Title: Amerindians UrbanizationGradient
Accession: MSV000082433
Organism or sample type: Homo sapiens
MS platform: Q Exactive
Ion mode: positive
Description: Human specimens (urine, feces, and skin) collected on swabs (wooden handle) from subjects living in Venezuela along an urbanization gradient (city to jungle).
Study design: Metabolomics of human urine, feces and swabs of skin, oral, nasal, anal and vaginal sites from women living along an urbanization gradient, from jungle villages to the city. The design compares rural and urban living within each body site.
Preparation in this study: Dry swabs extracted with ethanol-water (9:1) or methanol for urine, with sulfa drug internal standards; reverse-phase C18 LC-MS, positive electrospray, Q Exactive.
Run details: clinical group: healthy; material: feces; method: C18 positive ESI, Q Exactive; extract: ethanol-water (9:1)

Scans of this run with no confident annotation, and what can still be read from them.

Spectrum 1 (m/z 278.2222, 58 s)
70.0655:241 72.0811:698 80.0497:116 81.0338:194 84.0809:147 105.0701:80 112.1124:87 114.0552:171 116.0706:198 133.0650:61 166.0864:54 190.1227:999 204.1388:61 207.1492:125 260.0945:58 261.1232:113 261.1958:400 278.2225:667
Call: C16H28N3O+; most likely C16H27N3O as [M+H]+. No structure assigned. (p = 0.88).
Annotated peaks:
- 70.0655 = C4H8N+
- 72.0811 = C4H10N+
- 80.0497 = C5H6N+
- 81.0338 = C5H5O+
- 84.0809 = C5H10N+
- 105.0701 = C8H9+
- 112.1124 = C7H14N+
- 133.0650 = C9H9O+
- 190.1227 = C12H16NO+
- 204.1388 = C13H18NO+
- 207.1492 = C12H19N2O+
- 261.1958 = C16H25N2O+
- 278.2225 = C16H28N3O+ (precursor)
Possible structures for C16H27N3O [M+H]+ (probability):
- 0.14 NCCCCNCCCNC(=O)CCc1ccccc1 (in silico)
- 0.05 CCc1ccc(C(=O)NCCCNCCCCN)cc1 (in silico)
- 0.03 NCCCNCCCCNC(=O)CCc1ccccc1 (in silico)
- 0.78 none of these

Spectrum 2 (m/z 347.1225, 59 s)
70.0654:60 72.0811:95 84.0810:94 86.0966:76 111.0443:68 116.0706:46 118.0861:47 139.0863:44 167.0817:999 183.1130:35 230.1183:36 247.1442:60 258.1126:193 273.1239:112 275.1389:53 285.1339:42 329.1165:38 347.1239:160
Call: C17H19N2O6+; most likely C17H18N2O6 as [M+H]+. No structure assigned. (p = 0.83).
Annotated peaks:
- 70.0654 = C4H8N+
- 72.0811 = C4H10N+
- 84.0810 = C5H10N+
- 86.0966 = C5H12N+
- 111.0443 = C6H7O2+
- 116.0706 = C5H10NO2+
- 118.0861 = C5H12NO2+
- 139.0863 = C7H11N2O+
- 167.0817 = C8H11N2O2+
- 247.1442 = C14H19N2O2+
- 258.1126 = C15H16NO3+
- 273.1239 = C15H17N2O3+
- 275.1389 = C15H19N2O3+
- 347.1239 = C17H19N2O6+ (precursor)

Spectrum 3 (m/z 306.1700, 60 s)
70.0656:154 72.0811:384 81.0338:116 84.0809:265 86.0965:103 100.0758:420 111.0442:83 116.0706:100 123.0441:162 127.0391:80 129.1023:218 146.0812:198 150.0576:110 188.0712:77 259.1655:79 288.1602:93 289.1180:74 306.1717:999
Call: Ion formula probably C17H24NO4+. (p = 0.59).
Annotated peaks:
- 70.0656 = C4H8N+
- 72.0811 = C4H10N+
- 81.0338 = C5H5O+
- 84.0809 = C5H10N+
- 86.0965 = C5H12N+
- 100.0758 = C5H10NO+
- 111.0442 = C6H7O2+
- 116.0706 = C5H10NO2+
- 123.0441 = C7H7O2+
- 127.0391 = C6H7O3+
- 146.0812 = C6H12NO3+
- 188.0712 = C11H10NO2+
- 288.1602 = C17H22NO3+
- 306.1717 = C17H24NO4+ (precursor)

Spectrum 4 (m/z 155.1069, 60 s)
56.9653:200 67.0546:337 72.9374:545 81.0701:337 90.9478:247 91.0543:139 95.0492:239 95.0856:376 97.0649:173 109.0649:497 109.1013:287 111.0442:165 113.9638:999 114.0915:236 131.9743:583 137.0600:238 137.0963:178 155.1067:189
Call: C9H15O2+; most likely C9H14O2 as [M+H]+. No structure assigned. (p = 0.84).
Annotated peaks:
- 67.0546 = C5H7+
- 81.0701 = C6H9+
- 91.0543 = C7H7+
- 95.0492 = C6H7O+
- 95.0856 = C7H11+
- 97.0649 = C6H9O+
- 109.0649 = C7H9O+
- 109.1013 = C8H13+
- 111.0442 = C6H7O2+
- 137.0963 = C9H13O+
- 155.1067 = C9H15O2+ (precursor)

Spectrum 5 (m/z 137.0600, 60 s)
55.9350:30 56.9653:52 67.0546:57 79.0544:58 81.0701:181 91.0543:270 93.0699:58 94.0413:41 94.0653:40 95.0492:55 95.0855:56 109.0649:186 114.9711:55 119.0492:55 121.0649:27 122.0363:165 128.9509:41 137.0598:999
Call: C8H9O2+; most likely C8H8O2 as [M+H]+. No structure assigned. (p = 0.79).
Annotated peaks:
- 67.0546 = C5H7+
- 79.0544 = C6H7+
- 81.0701 = C6H9+
- 91.0543 = C7H7+
- 93.0699 = C7H9+
- 94.0413 = C6H6O+•
- 95.0492 = C6H7O+
- 109.0649 = C7H9O+
- 119.0492 = C8H7O+
- 122.0363 = C7H6O2+•
- 137.0598 = C8H9O2+ (precursor)
Possible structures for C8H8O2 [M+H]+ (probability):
- 0.05 4-ethylcyclohexa-3,5-diene-1,2-dione, CCC1=CC(=O)C(=O)C=C1
- 0.05 3-ethylcyclohexa-3,5-diene-1,2-dione, CCC1=CC=CC(=O)C1=O
- 0.04 2,6-Dimethylbenzoquinone, CC1=CC(=O)C=C(C)C1=O
- 0.86 none of these

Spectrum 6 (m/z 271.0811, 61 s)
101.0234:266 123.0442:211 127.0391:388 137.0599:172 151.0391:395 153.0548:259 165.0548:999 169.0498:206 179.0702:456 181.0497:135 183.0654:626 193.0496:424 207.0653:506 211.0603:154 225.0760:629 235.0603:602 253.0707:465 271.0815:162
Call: Mass differences fit H2O to 253.0707, 2 H2O to 235.0603, CH2O2 to 225.0760, CH2O2 + H2O to 207.0653. By mass alone: 101.0234 C4H5O3+. No confident formula. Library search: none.

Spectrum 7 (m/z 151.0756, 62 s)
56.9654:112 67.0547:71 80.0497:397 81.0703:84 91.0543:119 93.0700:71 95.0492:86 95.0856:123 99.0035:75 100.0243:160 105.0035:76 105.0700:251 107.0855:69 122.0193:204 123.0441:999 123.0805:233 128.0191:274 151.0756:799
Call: The ion is C9H11O2+. A better scan would help confirm this. (p = 0.97).
Annotated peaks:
- 67.0547 = C5H7+
- 81.0703 = C6H9+
- 91.0543 = C7H7+
- 93.0700 = C7H9+
- 95.0492 = C6H7O+
- 95.0856 = C7H11+
- 105.0700 = C8H9+
- 107.0855 = C8H11+
- 123.0441 = C7H7O2+
- 123.0805 = C8H11O+
- 151.0756 = C9H11O2+ (precursor)

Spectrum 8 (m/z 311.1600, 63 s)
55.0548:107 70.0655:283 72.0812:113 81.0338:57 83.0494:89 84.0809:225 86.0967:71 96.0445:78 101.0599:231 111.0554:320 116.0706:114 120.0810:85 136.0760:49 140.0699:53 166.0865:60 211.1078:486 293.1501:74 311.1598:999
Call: C15H23N2O5+; most likely C15H22N2O5 as [M+H]+. No structure assigned. A better scan would help confirm this. (p = 0.71).
Annotated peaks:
- 55.0548 = C4H7+
- 70.0655 = C4H8N+
- 72.0812 = C4H10N+
- 81.0338 = C5H5O+
- 83.0494 = C5H7O+
- 84.0809 = C5H10N+
- 86.0967 = C5H12N+
- 96.0445 = C5H6NO+
- 101.0599 = C5H9O2+
- 111.0554 = C5H7N2O+
- 116.0706 = C5H10NO2+
- 120.0810 = C8H10N+
- 136.0760 = C8H10NO+
- 140.0699 = C7H10NO2+
- 166.0865 = C9H12NO2+
- 211.1078 = C10H15N2O3+
- 293.1501 = C15H21N2O4+
- 311.1598 = C15H23N2O5+ (precursor)

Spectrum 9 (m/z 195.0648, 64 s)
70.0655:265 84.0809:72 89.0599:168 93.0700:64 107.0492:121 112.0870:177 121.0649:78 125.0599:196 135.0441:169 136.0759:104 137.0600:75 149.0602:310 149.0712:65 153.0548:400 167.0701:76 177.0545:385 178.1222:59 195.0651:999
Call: Mass differences fit H2O to 177.0545, C2H2O to 153.0548, CH2O2 to 149.0602, C2H4O2 to 135.0441. By mass alone: 93.0700 C7H9+, 89.0599 C4H9O2+. No confident formula. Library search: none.

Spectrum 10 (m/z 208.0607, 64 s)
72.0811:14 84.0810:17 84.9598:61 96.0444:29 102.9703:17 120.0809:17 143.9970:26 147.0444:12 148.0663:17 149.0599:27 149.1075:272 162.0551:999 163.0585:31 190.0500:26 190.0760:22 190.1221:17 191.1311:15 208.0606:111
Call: C10H10NO4+; most likely C10H9NO4 as [M+H]+. No structure assigned. (p = 0.88).
Annotated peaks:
- 162.0551 = C9H8NO2+
- 208.0606 = C10H10NO4+ (precursor)

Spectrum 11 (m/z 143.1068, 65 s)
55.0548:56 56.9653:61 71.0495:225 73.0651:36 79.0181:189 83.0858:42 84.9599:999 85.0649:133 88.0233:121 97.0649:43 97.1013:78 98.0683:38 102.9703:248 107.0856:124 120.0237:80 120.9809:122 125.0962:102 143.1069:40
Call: The ion is C8H15O2+. Some main peaks are unassigned, so the spectrum may be mixed.

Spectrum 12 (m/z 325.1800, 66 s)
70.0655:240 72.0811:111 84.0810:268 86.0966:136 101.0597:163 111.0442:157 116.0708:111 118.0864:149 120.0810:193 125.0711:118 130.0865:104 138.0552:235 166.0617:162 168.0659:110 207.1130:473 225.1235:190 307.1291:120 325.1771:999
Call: By mass alone: 120.0810 C8H10N+, 118.0864 C5H12NO2+, 116.0708 C5H10NO2+, 86.0966 C5H12N+, 84.0810 C5H10N+, 72.0811 C4H10N+, 70.0655 C4H8N+. Candidate ion formulas, none certain: C13H29N2O5S+, score 0.37. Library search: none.

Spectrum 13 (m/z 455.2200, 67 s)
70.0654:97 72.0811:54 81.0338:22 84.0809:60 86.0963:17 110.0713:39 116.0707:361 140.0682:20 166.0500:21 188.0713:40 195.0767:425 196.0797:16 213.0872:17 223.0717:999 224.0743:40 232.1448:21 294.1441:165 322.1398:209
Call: By mass alone: 116.0707 C5H10NO2+, 84.0809 C5H10N+, 72.0811 C4H10N+, 70.0654 C4H8N+. Candidate ion formulas, none certain: C22H35N2O6S+, score 0.24. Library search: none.

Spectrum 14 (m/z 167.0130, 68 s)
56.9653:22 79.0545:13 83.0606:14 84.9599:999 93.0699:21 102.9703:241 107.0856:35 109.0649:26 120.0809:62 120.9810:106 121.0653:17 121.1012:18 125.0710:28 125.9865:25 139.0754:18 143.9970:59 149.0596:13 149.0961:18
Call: Reads as calcium adduct ion (CaC5H7N2O2+). A better scan would help confirm this. (p = 0.87)

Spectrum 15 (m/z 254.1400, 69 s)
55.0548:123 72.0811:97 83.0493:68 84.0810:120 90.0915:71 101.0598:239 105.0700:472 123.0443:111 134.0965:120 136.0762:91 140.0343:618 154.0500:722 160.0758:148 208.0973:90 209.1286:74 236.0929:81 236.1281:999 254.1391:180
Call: Ion formula probably C13H20NO4+. (p = 0.83).
Annotated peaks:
- 55.0548 = C4H7+
- 72.0811 = C4H10N+
- 83.0493 = C5H7O+
- 84.0810 = C5H10N+
- 90.0915 = C4H12NO+
- 101.0598 = C5H9O2+
- 105.0700 = C8H9+
- 123.0443 = C7H7O2+
- 134.0965 = C9H12N+
- 136.0762 = C8H10NO+
- 140.0343 = C6H6NO3+
- 154.0500 = C7H8NO3+
- 160.0758 = C10H10NO+
- 208.0973 = C11H14NO3+
- 236.1281 = C13H18NO3+
- 254.1391 = C13H20NO4+ (precursor)

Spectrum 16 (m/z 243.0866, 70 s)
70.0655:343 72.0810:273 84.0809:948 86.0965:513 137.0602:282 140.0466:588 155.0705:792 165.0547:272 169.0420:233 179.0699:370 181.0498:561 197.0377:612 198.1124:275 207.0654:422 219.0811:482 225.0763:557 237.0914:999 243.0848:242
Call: Mass differences fit H2O to 225.0763, 2 H2O to 207.0654, CH2O2 + H2O to 179.0699. By mass alone: 84.0809 C5H10N+, 72.0810 C4H10N+, 70.0655 C4H8N+. No confident formula. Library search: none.

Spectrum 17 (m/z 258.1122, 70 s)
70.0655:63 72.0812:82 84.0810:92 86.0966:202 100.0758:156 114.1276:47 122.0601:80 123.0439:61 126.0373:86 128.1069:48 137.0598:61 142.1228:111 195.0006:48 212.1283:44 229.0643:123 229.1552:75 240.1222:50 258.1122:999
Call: Ion formula probably C15H16NO3+. (p = 0.57).
Annotated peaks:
- 70.0655 = C4H8N+
- 72.0812 = C4H10N+
- 84.0810 = C5H10N+
- 100.0758 = C5H10NO+
- 122.0601 = C7H8NO+
- 123.0439 = C7H7O2+
- 137.0598 = C8H9O2+
- 258.1122 = C15H16NO3+ (precursor)

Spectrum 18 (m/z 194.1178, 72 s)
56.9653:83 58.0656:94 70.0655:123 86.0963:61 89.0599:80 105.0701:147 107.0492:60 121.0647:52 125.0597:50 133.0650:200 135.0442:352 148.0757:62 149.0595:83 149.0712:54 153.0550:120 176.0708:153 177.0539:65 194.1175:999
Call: C11H16NO2+; most likely C11H15NO2 as [M+H]+. No structure assigned. (p = 0.85).
Annotated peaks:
- 58.0656 = C3H8N+
- 70.0655 = C4H8N+
- 86.0963 = C5H12N+
- 105.0701 = C8H9+
- 107.0492 = C7H7O+
- 121.0647 = C8H9O+
- 125.0597 = C7H9O2+
- 133.0650 = C9H9O+
- 135.0442 = C8H7O2+
- 148.0757 = C9H10NO+
- 149.0595 = C9H9O2+
- 194.1175 = C11H16NO2+ (precursor)
Possible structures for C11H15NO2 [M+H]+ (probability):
- 0.17 3,4-Methylenedioxy-N-methylamphetamine (MDMA), CNC(C)Cc1ccc2c(c1)OCO2
- 0.06 2-aminoethyl 2,3-dimethylbenzoate, Cc1cccc(C(=O)OCCN)c1C
- 0.03 2-aminoethyl 3,5-dimethylbenzoate, Cc1cc(C)cc(C(=O)OCCN)c1
- 0.74 none of these

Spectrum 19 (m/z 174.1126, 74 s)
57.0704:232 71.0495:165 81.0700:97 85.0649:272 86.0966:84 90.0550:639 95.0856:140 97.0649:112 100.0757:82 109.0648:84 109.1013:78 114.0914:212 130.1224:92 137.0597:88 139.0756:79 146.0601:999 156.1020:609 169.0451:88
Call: C8H16NO3+; most likely C8H15NO3 as [M+H]+. No structure assigned. Class: Carboxylic acids and derivatives. (p = 0.94).
Annotated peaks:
- 57.0704 = C4H9+
- 71.0495 = C4H7O+
- 81.0700 = C6H9+
- 85.0649 = C5H9O+
- 86.0966 = C5H12N+
- 90.0550 = C3H8NO2+
- 95.0856 = C7H11+
- 97.0649 = C6H9O+
- 100.0757 = C5H10NO+
- 109.0648 = C7H9O+
- 114.0914 = C6H12NO+
- 130.1224 = C7H16NO+
- 139.0756 = C8H11O2+
- 156.1020 = C8H14NO2+

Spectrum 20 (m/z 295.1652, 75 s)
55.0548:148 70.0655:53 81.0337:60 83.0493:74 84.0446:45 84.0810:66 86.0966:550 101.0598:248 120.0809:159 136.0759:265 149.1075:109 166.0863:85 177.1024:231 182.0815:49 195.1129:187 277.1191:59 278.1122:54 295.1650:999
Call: Tentatively Ile-Tyr, CCC(C)C(N)C(=O)NC(Cc1ccc(O)cc1)C(=O)O or a related isomer (C15H22N2O4, [M+H]+). Class: Carboxylic acids and derivatives. A better scan would help confirm this. (p = 0.68).
Annotated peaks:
- 55.0548 = C4H7+
- 70.0655 = C4H8N+
- 81.0337 = C5H5O+
- 83.0493 = C5H7O+
- 84.0446 = C4H6NO+
- 84.0810 = C5H10N+
- 86.0966 = C5H12N+
- 101.0598 = C5H9O2+
- 120.0809 = C8H10N+
- 136.0759 = C8H10NO+
- 149.1075 = C9H13N2+
- 166.0863 = C9H12NO2+
- 177.1024 = C10H13N2O+
- 182.0815 = C9H12NO3+
- 195.1129 = C10H15N2O2+
- 295.1650 = C15H23N2O4+ (precursor)
Possible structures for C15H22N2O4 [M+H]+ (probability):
- 0.14 H-Leu-Tyr-OH, CC(C)CC(N)C(=O)NC(Cc1ccc(O)cc1)C(=O)O
- 0.08 Ile-Tyr, CCC(C)C(N)C(=O)NC(Cc1ccc(O)cc1)C(=O)O
- 0.78 none of these

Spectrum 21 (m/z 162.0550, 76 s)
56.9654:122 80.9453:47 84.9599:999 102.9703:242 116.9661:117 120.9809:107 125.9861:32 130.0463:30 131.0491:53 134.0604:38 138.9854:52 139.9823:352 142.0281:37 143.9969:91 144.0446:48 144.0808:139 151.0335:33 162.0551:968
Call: The ion is C9H8NO2+. Possibly formed in the source. Some main peaks are unassigned, so the spectrum may be mixed.

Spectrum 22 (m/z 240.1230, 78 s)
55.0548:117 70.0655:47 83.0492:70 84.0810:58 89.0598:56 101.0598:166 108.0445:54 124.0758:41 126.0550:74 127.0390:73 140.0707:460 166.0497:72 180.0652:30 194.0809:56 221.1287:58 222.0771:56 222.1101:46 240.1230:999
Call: Ion formula probably C12H18NO4+. (p = 0.90).
Annotated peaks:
- 55.0548 = C4H7+
- 70.0655 = C4H8N+
- 83.0492 = C5H7O+
- 84.0810 = C5H10N+
- 89.0598 = C4H9O2+
- 101.0598 = C5H9O2+
- 108.0445 = C6H6NO+
- 124.0758 = C7H10NO+
- 126.0550 = C6H8NO2+
- 127.0390 = C6H7O3+
- 140.0707 = C7H10NO2+
- 166.0497 = C8H8NO3+
- 180.0652 = C9H10NO3+
- 194.0809 = C10H12NO3+
- 240.1230 = C12H18NO4+ (precursor)

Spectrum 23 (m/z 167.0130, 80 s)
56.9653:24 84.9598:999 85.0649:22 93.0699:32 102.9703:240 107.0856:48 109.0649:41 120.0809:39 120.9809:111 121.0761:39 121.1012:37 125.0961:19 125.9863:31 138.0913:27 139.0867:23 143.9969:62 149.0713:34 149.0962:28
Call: Reads as inorganic or metal-containing ion. (p = 0.80)

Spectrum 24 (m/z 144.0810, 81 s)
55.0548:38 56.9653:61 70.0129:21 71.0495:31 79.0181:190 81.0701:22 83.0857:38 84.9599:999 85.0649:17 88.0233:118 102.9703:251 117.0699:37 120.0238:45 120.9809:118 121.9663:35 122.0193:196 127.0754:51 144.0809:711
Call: Ion formula probably C10H10N+. A better scan would help confirm this. Some main peaks are unassigned, so the spectrum may be mixed.

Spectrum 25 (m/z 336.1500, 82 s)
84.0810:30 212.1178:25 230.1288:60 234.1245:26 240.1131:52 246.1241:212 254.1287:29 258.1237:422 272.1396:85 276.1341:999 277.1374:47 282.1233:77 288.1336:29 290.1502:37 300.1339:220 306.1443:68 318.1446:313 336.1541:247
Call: Reads as metal adduct ion. (p = 0.52)
